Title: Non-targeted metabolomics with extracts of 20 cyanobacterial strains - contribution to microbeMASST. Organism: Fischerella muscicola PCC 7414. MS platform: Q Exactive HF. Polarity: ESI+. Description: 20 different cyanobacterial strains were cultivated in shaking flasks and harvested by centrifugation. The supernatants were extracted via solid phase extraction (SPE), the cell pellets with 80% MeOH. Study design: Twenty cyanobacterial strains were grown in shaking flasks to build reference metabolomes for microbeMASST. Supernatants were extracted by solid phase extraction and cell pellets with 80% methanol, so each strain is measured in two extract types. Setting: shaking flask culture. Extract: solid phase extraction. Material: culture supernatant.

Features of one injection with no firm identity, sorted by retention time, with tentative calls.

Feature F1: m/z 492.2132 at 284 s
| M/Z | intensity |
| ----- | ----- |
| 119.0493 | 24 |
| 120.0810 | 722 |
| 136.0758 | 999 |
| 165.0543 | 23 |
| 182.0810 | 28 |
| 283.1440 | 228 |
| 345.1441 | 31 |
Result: [M+H]+ of C27H29N3O6; a weak lead is Phe-Tyr-Tyr, NC(Cc1ccccc1)C(=O)NC(Cc1ccc(O)cc1)C(=O)NC(Cc1ccc(O)cc1)C(=O)O or something close to it. Confidence 0.53.
Ranked candidates for C27H29N3O6 [M+H]+: Tyr-Phe-Tyr, NC(Cc1ccc(O)cc1)C(=O)NC(Cc1ccccc1)C(=O)NC(Cc1ccc(O)cc1)C(=O)O (26%); Phe-Tyr-Tyr, NC(Cc1ccccc1)C(=O)NC(Cc1ccc(O)cc1)C(=O)NC(Cc1ccc(O)cc1)C(=O)O (19%); something else (55%)
Fragment ions: m/z 283.1440 C17H19N2O2+; m/z 136.0758 C8H10NO+; m/z 120.0810 C8H10N+

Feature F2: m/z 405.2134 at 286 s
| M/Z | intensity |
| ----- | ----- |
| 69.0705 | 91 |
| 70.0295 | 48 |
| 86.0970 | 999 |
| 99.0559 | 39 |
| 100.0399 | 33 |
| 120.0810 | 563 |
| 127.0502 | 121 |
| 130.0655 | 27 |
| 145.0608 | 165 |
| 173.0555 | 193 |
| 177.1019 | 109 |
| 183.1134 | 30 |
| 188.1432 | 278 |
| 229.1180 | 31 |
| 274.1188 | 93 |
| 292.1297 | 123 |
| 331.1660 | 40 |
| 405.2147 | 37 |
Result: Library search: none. Formula candidates: C20H29N4O5+ (score 0.20, explains 72%). Small ions: 145.0608 C5H9N2O3+, 127.0502 C5H7N2O2+, 120.0810 C8H10N+, 86.0970 C5H12N+, 69.0705 C5H9+. Possible markers: 120.0810 (phenylalanine immonium), 86.0970 (leucine or isoleucine immonium).

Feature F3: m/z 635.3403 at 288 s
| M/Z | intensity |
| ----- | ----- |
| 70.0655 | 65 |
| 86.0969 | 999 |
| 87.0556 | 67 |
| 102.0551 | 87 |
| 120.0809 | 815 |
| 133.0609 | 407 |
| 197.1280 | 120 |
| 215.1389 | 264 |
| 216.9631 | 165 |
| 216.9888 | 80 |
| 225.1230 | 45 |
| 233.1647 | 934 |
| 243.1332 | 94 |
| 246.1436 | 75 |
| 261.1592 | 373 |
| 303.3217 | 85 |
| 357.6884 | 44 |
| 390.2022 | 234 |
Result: Best ion formula, uncertain: C30H47N6O9+. Confidence 0.56.
Fragment ions: m/z 390.2022 C18H26N6O4+•; m/z 261.1592 C13H19N5O+•; m/z 233.1647 C14H21N2O+; m/z 215.1389 C10H19N2O3+; m/z 133.0609 C4H9N2O3+; m/z 120.0809 C8H10N+; m/z 102.0551 C4H8NO2+; m/z 87.0556 C3H7N2O+; m/z 86.0969 C5H12N+; m/z 70.0655 C4H8N+

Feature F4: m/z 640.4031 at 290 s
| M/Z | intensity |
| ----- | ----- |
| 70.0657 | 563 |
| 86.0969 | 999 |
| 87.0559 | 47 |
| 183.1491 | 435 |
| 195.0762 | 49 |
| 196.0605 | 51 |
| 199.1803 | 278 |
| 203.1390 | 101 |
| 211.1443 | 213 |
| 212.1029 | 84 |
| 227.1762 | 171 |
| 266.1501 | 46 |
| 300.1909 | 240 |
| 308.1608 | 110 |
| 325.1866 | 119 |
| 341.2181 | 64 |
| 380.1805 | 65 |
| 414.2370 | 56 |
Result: Ion C30H54N7O8+, likely [M+H]+ of C30H53N7O8; structure open. Confidence 0.87.
Fragment ions: m/z 341.2181 C15H33O8+; m/z 325.1866 C14H29O8+; m/z 308.1608 C15H22N3O4+; m/z 300.1909 C12H24N6O3+•; m/z 266.1501 C13H20N3O3+; m/z 227.1762 C12H23N2O2+; m/z 212.1029 C9H14N3O3+; m/z 211.1443 C11H19N2O2+; m/z 203.1390 C9H19N2O3+; m/z 199.1803 C11H23N2O+; m/z 196.0605 C9H10NO4+; m/z 195.0762 C9H11N2O3+; m/z 183.1491 C10H19N2O+; m/z 87.0559 C3H7N2O+; m/z 86.0969 C5H12N+; m/z 70.0657 C4H8N+

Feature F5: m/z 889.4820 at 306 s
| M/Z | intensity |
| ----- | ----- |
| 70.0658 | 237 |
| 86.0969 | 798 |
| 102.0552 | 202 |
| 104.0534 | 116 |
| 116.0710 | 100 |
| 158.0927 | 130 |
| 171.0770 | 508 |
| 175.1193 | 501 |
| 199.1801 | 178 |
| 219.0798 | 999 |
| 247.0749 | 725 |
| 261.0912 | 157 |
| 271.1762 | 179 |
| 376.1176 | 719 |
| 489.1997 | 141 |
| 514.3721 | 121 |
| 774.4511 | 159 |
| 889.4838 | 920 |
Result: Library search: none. No confident formula. Small ions: 171.0770 C7H11N2O3+, 158.0927 C6H12N3O2+, 116.0710 C5H10NO2+, 102.0552 C4H8NO2+, 86.0969 C5H12N+. Possible markers: 86.0969 (leucine or isoleucine immonium).

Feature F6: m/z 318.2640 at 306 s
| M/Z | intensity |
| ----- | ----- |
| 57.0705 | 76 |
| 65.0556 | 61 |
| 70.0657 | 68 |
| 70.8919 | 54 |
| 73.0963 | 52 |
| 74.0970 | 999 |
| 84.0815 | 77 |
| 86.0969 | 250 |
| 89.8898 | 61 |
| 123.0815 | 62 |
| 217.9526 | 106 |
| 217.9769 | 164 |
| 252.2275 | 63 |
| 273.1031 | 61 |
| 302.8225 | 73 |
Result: Best ion formula, uncertain: C17H36NO4+. Confidence 0.76.
Fragment ions: m/z 123.0815 C8H11O+ (loss of C9H25NO3); m/z 86.0969 C5H12N+; m/z 84.0815 C5H10N+; m/z 74.0970 C4H12N+; m/z 70.0657 C4H8N+; m/z 57.0705 C4H9+

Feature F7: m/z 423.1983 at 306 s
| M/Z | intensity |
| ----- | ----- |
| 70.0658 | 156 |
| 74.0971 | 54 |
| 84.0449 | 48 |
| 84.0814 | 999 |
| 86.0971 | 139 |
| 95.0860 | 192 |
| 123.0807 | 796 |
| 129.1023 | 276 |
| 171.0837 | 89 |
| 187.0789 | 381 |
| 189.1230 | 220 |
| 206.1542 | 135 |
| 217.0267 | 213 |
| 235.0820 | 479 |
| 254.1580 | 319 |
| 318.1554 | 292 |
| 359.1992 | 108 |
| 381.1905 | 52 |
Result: Ion C18H35N2O5S2+, likely [M+H]+ of C18H34N2O5S2; structure open. Confidence 0.80.
Fragment ions: m/z 254.1580 C14H24NOS+ (loss of C4H11NO4S); m/z 235.0820 C10H19O2S2+ (loss of C8H16N2O3); m/z 206.1542 C13H20NO+; m/z 189.1230 C8H17N2O3+; m/z 187.0789 C9H15O2S+; m/z 171.0837 C9H15OS+; m/z 129.1023 C6H13N2O+; m/z 123.0807 C8H11O+; m/z 95.0860 C7H11+; m/z 86.0971 C5H12N+; m/z 84.0814 C5H10N+; m/z 84.0449 C4H6NO+; m/z 74.0971 C4H12N+; m/z 70.0658 C4H8N+

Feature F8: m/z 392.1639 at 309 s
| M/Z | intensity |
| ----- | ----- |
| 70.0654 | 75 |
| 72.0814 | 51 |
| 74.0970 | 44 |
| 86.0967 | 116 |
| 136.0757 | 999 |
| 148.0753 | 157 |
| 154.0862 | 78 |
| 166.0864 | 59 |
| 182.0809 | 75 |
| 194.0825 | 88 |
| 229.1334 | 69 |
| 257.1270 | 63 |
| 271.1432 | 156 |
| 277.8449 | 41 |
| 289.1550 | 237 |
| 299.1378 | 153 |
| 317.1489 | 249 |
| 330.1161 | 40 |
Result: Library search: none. No confident formula. Small ions: 136.0757 C8H10NO+, 86.0967 C5H12N+, 72.0814 C4H10N+, 70.0654 C4H8N+. Possible markers: 136.0757 (tyrosine immonium).

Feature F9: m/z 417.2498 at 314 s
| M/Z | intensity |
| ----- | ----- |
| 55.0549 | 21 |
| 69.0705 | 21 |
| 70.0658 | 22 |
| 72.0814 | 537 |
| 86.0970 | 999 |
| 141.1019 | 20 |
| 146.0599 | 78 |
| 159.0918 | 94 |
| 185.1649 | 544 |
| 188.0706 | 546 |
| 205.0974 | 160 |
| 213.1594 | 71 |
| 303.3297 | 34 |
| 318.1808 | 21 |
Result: [M+H]+ of C22H32N4O4; a weak lead is CCC(C)C(N)C(=O)NC(C(=O)NC(Cc1c[nH]c2ccccc12)C(=O)O)C(C)C or something close to it. Likely class: Polypeptides. Confidence 0.53.
Ranked candidates for C22H32N4O4 [M+H]+: CCC(C)C(N)C(=O)NC(C(=O)NC(Cc1c[nH]c2ccccc12)C(=O)O)C(C)C (15%); CCC(C)C(NC(=O)C(N)C(C)C)C(=O)NC(Cc1c[nH]c2ccccc12)C(=O)O (8%); CC(C)CC(N)C(=O)NC(C(=O)NC(Cc1c[nH]c2ccccc12)C(=O)O)C(C)C (8%); something else (69%)
Fragment ions: m/z 213.1594 C11H21N2O2+; m/z 205.0974 C11H13N2O2+; m/z 188.0706 C11H10NO2+; m/z 185.1649 C10H21N2O+; m/z 159.0918 C10H11N2+; m/z 146.0599 C9H8NO+; m/z 86.0970 C5H12N+; m/z 72.0814 C4H10N+

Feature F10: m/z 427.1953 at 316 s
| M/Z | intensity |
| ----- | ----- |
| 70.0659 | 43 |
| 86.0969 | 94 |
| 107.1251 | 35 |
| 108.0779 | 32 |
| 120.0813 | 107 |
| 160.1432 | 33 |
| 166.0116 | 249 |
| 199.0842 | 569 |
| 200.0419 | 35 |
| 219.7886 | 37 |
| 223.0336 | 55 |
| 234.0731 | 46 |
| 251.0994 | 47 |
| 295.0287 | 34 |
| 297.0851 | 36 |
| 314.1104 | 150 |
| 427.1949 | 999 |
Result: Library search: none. No confident formula. Small ions: 120.0813 C8H10N+, 86.0969 C5H12N+. Possible markers: 120.0813 (phenylalanine immonium), 86.0969 (leucine or isoleucine immonium).

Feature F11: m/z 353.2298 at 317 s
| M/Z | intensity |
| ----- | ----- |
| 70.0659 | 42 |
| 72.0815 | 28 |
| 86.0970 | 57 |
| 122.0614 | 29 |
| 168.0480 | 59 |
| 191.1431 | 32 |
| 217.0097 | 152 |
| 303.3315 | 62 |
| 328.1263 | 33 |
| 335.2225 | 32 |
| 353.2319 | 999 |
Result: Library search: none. No confident formula. Small ions: 86.0970 C5H12N+, 72.0815 C4H10N+. Possible markers: 86.0970 (leucine or isoleucine immonium).

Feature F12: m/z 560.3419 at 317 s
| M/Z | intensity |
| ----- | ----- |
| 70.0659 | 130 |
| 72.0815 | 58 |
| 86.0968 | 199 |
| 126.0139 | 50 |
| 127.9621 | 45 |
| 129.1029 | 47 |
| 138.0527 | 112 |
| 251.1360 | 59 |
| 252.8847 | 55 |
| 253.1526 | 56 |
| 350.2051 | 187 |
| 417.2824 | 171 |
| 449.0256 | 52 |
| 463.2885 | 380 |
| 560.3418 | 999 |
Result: Best ion formula, uncertain: C27H47N5NaO6+. Confidence 0.67.
Ranked candidates for C27H47N5O6 [M+Na]+: CCC(C)C(NC(=O)C1CCCN1C(=O)C(CC(C)C)NC(=O)C(N)C(C)C)C(=O)N1CCCC1C(=O)O (12%); CC(C)CC(N)C(=O)N1CCCC1C(=O)N1CCCC1C(=O)NC(C(=O)NC(CC(C)C)C(=O)O)C(C)C (in silico) (3%); something else (85%)
Fragment ions: m/z 560.3418 C27H47N5NaO6+ precursor; m/z 253.1526 C11H22N2NaO3+; m/z 251.1360 C8H19N4O5+; m/z 138.0527 C5H9NNaO2+; m/z 129.1029 C6H13N2O+; m/z 86.0968 C5H12N+; m/z 72.0815 C4H10N+; m/z 70.0659 C4H8N+

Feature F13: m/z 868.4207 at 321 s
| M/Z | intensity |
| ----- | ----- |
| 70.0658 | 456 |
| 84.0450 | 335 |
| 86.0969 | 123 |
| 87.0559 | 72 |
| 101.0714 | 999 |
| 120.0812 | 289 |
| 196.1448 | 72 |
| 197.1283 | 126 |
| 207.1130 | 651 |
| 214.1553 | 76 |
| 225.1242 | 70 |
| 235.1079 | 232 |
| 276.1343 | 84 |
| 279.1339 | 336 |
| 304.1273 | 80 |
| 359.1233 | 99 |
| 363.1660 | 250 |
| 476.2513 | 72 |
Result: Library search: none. No confident formula. Small ions: 120.0812 C8H10N+, 101.0714 C4H9N2O+, 87.0559 C3H7N2O+, 86.0969 C5H12N+, 84.0450 C4H6NO+. Possible markers: 120.0812 (phenylalanine immonium), 84.0450 (glutamate or glutamine fragment).

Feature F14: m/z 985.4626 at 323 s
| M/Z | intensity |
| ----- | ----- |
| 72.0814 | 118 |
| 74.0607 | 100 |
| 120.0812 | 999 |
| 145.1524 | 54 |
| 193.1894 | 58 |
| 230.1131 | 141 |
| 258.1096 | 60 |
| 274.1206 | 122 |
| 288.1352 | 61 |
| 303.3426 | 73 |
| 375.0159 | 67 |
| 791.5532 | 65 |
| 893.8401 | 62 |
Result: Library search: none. No confident formula. Small ions: 120.0812 C8H10N+, 74.0607 C3H8NO+, 72.0814 C4H10N+. Possible markers: 120.0812 (phenylalanine immonium).

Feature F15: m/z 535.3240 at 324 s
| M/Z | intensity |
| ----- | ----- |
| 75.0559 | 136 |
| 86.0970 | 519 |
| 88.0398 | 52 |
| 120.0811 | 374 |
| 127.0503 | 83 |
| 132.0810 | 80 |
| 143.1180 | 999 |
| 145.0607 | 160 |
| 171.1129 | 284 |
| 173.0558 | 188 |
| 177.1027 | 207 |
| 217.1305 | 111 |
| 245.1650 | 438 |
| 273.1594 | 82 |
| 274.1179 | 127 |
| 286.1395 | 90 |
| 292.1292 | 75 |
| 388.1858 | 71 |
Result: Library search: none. Formula candidates: C26H43N6O6+ (score 0.13, explains 95%). Small ions: 173.0558 C6H9N2O4+, 171.1129 C8H15N2O2+, 143.1180 C7H15N2O+, 132.0810 C9H10N+, 127.0503 C5H7N2O2+, 120.0811 C8H10N+, 88.0398 C3H6NO2+, 86.0970 C5H12N+, 75.0559 C2H7N2O+. Possible markers: 120.0811 (phenylalanine immonium), 86.0970 (leucine or isoleucine immonium).
